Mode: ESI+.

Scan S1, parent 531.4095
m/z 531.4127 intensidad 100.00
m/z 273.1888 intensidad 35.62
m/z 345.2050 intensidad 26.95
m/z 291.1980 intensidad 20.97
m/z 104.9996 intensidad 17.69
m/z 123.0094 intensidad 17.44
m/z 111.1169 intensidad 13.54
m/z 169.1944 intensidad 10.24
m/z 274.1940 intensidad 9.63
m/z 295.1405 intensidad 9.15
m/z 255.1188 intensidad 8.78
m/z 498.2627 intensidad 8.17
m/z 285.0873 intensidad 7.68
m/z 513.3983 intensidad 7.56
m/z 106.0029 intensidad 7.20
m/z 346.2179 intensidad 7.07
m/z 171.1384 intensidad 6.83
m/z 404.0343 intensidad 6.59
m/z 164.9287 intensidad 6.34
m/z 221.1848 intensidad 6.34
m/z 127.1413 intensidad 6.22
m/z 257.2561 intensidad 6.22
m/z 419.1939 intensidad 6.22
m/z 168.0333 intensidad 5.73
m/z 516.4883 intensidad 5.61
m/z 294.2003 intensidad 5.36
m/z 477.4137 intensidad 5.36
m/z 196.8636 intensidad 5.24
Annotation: Losses from the precursor: H2O to 513.3983. Low-mass fragments fit 169.1944 C12H25+, 111.1169 C8H15+. Formula: undetermined. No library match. Retention 8.9 min.

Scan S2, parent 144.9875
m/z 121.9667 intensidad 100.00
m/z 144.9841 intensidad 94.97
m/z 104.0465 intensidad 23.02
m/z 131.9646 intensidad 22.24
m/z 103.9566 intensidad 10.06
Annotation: Reads as inorganic or metal-containing ion. This scan alone may not settle the call. Retention 9.6 min.

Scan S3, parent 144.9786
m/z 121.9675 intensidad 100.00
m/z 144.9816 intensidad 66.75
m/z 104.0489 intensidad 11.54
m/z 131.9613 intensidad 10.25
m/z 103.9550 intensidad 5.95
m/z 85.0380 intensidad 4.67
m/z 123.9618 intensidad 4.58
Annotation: Reads as inorganic or metal-containing ion. Retention 9.7 min.

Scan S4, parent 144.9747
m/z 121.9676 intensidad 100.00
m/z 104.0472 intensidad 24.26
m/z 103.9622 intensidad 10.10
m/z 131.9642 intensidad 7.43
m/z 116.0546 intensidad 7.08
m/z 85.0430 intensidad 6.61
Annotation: Reads as inorganic or metal-containing ion. Retention 9.2 min.

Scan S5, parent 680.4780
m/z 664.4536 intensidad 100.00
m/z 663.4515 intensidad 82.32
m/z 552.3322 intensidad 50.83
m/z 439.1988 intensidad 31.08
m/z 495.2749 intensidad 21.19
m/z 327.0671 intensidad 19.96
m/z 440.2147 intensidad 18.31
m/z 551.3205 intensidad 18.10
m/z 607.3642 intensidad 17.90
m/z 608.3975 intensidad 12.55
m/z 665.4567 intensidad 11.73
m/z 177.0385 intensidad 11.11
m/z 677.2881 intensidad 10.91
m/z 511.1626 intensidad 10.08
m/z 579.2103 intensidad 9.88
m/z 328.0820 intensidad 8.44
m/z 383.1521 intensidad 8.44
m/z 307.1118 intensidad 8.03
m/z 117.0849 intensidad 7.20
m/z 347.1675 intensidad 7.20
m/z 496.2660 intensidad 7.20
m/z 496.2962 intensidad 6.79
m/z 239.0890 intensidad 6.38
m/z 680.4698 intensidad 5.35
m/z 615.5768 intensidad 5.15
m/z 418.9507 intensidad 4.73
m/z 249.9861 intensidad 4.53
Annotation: Tentative composition C42H67NO4P+. Retention 9.9 min.

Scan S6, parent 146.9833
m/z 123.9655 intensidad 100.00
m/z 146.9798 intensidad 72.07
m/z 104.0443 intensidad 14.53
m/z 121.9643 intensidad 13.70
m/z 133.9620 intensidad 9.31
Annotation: Reads as inorganic or metal-containing ion. Retention 9.6 min.

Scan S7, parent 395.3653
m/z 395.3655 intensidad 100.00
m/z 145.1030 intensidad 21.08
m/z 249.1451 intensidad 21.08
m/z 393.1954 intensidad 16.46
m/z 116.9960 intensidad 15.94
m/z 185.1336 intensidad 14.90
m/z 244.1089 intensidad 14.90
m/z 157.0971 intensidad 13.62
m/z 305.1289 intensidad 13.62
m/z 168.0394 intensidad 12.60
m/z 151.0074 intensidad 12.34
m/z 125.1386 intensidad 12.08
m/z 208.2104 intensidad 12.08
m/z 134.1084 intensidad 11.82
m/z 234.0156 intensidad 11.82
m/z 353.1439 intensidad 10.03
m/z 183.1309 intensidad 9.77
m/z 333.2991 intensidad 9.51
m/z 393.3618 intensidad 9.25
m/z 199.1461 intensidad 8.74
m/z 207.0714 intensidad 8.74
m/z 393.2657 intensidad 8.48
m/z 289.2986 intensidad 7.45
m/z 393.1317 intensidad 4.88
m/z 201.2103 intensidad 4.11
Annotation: Tentative composition C27H48Na+. This scan alone may not settle the call. Some main peaks are unassigned, so the spectrum may be mixed. Retention 9.0 min.

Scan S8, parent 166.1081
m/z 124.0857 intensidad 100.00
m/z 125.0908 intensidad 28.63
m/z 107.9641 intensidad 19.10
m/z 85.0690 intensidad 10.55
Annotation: C7H12N5+; most likely C7H11N5 as [M+H]+. No structure assigned. This scan alone may not settle the call. Retention 9.4 min.
Peak assignments: 124.0857 = C6H10N3+ (CH2N2 lost)

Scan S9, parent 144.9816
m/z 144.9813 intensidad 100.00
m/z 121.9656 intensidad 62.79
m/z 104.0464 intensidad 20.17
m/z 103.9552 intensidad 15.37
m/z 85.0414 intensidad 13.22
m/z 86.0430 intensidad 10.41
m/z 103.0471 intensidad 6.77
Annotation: Tentative composition C2H7ClO3P+. This scan alone may not settle the call. Some main peaks are unassigned, so the spectrum may be mixed. Retention 9.4 min.

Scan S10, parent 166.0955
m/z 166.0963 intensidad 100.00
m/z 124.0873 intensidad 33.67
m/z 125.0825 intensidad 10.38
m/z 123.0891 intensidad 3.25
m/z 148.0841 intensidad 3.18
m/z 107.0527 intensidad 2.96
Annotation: Tentative composition C6H13N3NaO+. This scan alone may not settle the call. Retention 9.1 min.
Peak assignments: 123.0891 = C5H12N2Na+ (HNCO lost); 124.0873 = C6H10N3+ (H3NaO lost); 148.0841 = C6H11N3Na+ (H2O lost); 166.0963 = C6H13N3NaO+ precursor

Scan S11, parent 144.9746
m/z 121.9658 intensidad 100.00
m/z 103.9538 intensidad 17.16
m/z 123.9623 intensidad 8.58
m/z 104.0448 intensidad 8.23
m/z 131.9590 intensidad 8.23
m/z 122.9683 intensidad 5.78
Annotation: Reads as inorganic or metal-containing ion. Retention 9.7 min.

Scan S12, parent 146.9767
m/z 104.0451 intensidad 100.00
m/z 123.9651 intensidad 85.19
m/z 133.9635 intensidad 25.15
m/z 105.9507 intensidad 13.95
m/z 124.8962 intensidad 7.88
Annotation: Reads as inorganic or metal-containing ion. Retention 9.3 min.

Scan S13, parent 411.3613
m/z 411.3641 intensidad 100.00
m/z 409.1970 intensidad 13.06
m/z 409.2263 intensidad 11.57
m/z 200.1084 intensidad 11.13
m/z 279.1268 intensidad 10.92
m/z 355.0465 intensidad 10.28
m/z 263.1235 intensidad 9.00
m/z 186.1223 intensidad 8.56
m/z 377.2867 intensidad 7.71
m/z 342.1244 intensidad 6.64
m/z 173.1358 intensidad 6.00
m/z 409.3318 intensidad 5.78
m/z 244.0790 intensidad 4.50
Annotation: Tentative composition C29H47O+. This scan alone may not settle the call. Retention 9.0 min.

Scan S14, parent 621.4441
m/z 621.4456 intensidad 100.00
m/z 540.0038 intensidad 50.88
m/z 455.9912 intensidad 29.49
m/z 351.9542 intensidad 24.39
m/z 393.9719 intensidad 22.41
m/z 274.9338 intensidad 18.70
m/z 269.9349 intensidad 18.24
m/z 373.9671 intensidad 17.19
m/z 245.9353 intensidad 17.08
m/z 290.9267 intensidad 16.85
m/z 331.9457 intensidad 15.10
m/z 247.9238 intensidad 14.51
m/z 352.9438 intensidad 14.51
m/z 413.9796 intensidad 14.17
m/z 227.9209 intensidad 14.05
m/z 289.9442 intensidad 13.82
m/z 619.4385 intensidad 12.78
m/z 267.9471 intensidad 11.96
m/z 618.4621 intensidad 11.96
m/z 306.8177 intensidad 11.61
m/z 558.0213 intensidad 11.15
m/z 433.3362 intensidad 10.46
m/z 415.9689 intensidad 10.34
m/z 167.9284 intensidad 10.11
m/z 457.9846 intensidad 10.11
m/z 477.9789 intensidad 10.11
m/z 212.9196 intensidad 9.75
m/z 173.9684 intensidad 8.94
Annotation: Tentative composition C38H62NaO5+. Another ion of the same compound would help confirm this. Some main peaks are unassigned, so the spectrum may be mixed. Retention 9.0 min.

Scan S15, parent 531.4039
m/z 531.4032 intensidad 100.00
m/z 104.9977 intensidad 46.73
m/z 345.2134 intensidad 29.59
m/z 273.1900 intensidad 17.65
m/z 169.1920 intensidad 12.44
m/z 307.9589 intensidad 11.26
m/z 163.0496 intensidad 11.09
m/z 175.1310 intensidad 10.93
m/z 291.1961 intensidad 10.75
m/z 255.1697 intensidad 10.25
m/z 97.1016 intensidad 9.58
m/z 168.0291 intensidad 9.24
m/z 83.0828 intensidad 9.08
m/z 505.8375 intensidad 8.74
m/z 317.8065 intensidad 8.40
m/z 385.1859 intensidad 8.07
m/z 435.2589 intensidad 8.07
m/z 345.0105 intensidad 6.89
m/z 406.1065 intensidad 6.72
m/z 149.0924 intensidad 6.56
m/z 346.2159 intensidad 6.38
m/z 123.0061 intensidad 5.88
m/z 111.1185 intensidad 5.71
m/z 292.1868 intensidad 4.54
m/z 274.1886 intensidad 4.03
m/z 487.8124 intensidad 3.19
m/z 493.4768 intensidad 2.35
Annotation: [M+H]+ of C30H58O5S; a weak lead is CCCCCCCCCCCCOC(=O)CCSCCC(=O)OCCCCCCC(O)CCCCC or something close to it. Retention 8.9 min.

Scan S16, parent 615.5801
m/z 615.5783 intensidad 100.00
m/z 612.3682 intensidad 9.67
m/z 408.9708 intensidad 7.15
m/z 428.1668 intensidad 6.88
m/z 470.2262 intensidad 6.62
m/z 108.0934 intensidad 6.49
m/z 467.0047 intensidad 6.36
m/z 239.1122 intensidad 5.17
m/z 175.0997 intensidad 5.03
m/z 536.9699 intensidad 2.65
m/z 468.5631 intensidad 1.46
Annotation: Tentative composition C38H76N2NaO2+. Another ion of the same compound would help confirm this. Retention 9.9 min.

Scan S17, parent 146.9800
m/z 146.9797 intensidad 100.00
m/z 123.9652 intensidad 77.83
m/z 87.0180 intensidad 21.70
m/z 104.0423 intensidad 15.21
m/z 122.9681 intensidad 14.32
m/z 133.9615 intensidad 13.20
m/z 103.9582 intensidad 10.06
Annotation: Reads as inorganic or metal-containing ion. Retention 9.7 min.

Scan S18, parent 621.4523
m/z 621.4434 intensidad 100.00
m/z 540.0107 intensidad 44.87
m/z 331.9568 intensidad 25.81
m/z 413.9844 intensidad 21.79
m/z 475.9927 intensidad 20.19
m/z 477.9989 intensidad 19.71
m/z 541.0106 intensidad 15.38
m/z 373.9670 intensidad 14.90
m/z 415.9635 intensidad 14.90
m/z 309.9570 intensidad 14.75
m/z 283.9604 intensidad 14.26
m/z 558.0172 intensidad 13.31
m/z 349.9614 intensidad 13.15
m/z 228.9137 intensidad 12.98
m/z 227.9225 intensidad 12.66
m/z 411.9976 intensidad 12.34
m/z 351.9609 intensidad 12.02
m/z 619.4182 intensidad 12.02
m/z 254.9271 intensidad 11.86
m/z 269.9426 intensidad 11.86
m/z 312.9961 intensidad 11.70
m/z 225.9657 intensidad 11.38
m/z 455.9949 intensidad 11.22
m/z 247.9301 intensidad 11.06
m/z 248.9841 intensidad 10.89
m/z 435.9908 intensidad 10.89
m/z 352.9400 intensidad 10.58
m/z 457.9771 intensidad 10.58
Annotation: Tentative composition C38H62NaO5+. Another ion of the same compound would help confirm this. Some main peaks are unassigned, so the spectrum may be mixed. Retention 9.0 min.

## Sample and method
Sample origin: Homo sapiens
MS platform: maXis
Preparation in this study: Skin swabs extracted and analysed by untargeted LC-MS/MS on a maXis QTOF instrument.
Sample: material: skin swab; clinical group: healthy
Data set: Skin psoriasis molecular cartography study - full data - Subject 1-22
Keywords: Skin, Psoriasis
